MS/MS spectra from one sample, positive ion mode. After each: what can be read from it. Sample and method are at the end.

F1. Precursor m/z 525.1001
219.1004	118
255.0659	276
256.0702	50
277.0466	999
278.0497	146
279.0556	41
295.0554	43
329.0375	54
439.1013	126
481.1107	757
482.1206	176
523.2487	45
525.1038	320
Likely Malonyldaidzin, O=C(O)CC(=O)OCC1OC(Oc2ccc3c(=O)c(-c4ccc(O)cc4)coc3c2)C(O)C(O)C1O or a close isomer (C24H22O12, [M+Na]+). Estimated probability 0.83. tR 236 s.
Ranked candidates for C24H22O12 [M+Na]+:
Malonyldaidzin, O=C(O)CC(=O)OCC1OC(Oc2ccc3c(=O)c(-c4ccc(O)cc4)coc3c2)C(O)C(O)C1O: 0.43
O=C(O)CC(=O)OCC1OC(Oc2cc(O)c3c(=O)c(-c4ccccc4)coc3c2)C(O)C(O)C1O: 0.07
other: 0.50
Peaks:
525.1038 C24H22NaO12+ (precursor)
481.1107 C23H22NaO10+ (loss of CO2)
295.0554 C15H12NaO5+
277.0466 C15H10NaO4+
255.0659 C15H11O4+
219.1004 C13H15O3+

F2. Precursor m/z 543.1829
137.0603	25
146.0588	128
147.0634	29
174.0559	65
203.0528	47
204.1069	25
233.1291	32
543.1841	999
Best ion formula, uncertain: C26H32NaO11+. A better scan would help confirm this. tR 241 s.

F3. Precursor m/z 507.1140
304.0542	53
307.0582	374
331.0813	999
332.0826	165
Best ion formula, uncertain: C23H23O13+. Estimated probability 0.84. tR 252 s.
Peaks:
331.0813 C17H15O7+
307.0582 C18H11O5+

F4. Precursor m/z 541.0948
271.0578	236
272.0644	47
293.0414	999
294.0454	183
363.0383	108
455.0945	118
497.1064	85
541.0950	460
Likely Malonylgenistin, O=C(O)CC(=O)OCC1OC(Oc2cc(O)c3c(=O)c(-c4ccc(O)cc4)coc3c2)C(O)C(O)C1O or a close isomer (C24H22O13, [M+Na]+). Estimated probability 0.75. tR 253 s.
Ranked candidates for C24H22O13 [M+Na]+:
Malonylgenistin, O=C(O)CC(=O)OCC1OC(Oc2cc(O)c3c(=O)c(-c4ccc(O)cc4)coc3c2)C(O)C(O)C1O: 0.23
O=C(O)CC(=O)OCC1OC(Oc2cc(O)c3c(=O)cc(-c4ccc(O)cc4)oc3c2)C(O)C(O)C1O: 0.16
other: 0.61
Peaks:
541.0950 C24H22NaO13+ (precursor)
497.1064 C23H22NaO11+ (loss of CO2)
455.0945 C21H20NaO10+ (loss of C3H2O3)

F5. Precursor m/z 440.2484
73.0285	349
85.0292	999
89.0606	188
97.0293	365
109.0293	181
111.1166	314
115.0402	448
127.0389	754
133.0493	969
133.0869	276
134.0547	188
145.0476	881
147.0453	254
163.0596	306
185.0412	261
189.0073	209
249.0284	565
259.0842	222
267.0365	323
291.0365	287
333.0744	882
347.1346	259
Composition C19H38NO10+; not identified further. tR 256 s.

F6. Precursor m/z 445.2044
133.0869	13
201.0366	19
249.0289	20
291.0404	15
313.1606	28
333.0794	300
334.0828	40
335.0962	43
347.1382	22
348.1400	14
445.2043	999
[M+Na]+ of C19H34O10; a weak lead is 1-Octen-3-yl primeveroside, C=CC(CCCCC)OC1OC(COC2OCC(O)C(O)C2O)C(O)C(O)C1O or something close to it. Class: Fatty Acyls. Estimated probability 0.62. tR 257 s.
Ranked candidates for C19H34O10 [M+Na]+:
1-Octen-3-yl primeveroside, C=CC(CCCCC)OC1OC(COC2OCC(O)C(O)C2O)C(O)C(O)C1O: 0.33
other: 0.67
Peaks:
445.2043 C19H34NaO10+ (precursor)
333.0794 C11H18NaO10+
313.1606 C14H26NaO6+
201.0366 C6H10NaO6+

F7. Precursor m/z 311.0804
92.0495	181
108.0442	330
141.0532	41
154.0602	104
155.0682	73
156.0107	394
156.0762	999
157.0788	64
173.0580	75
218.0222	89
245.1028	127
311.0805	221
[M+H]+ of C12H14N4O4S, probably Sulfadimethoxine, COc1cc(NS(=O)(=O)c2ccc(N)cc2)nc(OC)n1. Estimated probability 0.79. tR 260 s.
Ranked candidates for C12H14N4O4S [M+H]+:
Sulfadimethoxine, COc1cc(NS(=O)(=O)c2ccc(N)cc2)nc(OC)n1: 0.79
sulphamoprine, COc1cc(OC)nc(NS(=O)(=O)c2ccc(N)cc2)n1: 0.09
Sulfadoxine, COc1ncnc(NS(=O)(=O)c2ccc(N)cc2)c1OC: 0.05
other: 0.07
Peaks:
311.0805 C12H15N4O4S+ (precursor)
245.1028 C12H13N4O2+ (loss of H2O2S)
218.0222 C6H8N3O4S+ (*S(=O)(=O)Nc1cc(OC)nc(OC)n1)
156.0762 C6H10N3O2+ (*Nc1cc(OC)nc(OC)n1)
156.0107 C6H6NO2S+ (*S(=O)(=O)c1ccc(N)cc1)
154.0602 C6H8N3O2+ (*Nc1cc(OC)nc(OC)n1)
108.0442 C6H6NO+
92.0495 C6H6N+ (*c1ccc(N)cc1)

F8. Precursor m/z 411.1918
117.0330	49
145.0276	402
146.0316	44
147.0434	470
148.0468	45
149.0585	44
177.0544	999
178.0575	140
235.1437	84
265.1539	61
[M+H]+ of C23H26N2O5, probably COc1cc(C=CC(=O)NCCCCNC(=O)C=Cc2ccc(O)cc2)ccc1O. Estimated probability 0.72. tR 269 s.
Ranked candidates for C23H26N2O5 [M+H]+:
COc1cc(C=CC(=O)NCCCCNC(=O)C=Cc2ccc(O)cc2)ccc1O: 0.72
Coumaroyl feruloylputrescine, COc1cc(C=CC(=O)N(CCCCN)C(=O)C=Cc2ccc(O)cc2)ccc1O: 0.04
other: 0.24
Peaks:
265.1539 C14H21N2O3+
235.1437 C13H19N2O2+ (*NCCCCNC(=O)C=Cc1ccc(O)cc1)
177.0544 C10H9O3+ feruloyl acylium
149.0585 C9H9O2+
147.0434 C9H7O2+ coumaroyl acylium
145.0276 C9H5O2+
117.0330 C8H5O+

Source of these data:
Source given for the study: food metagenome
MS platform: maXis
Extract: ethanol-water
Material: food
Method: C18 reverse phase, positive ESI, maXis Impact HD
Data set: GFOP - Food - Plate1-26;28
MassIVE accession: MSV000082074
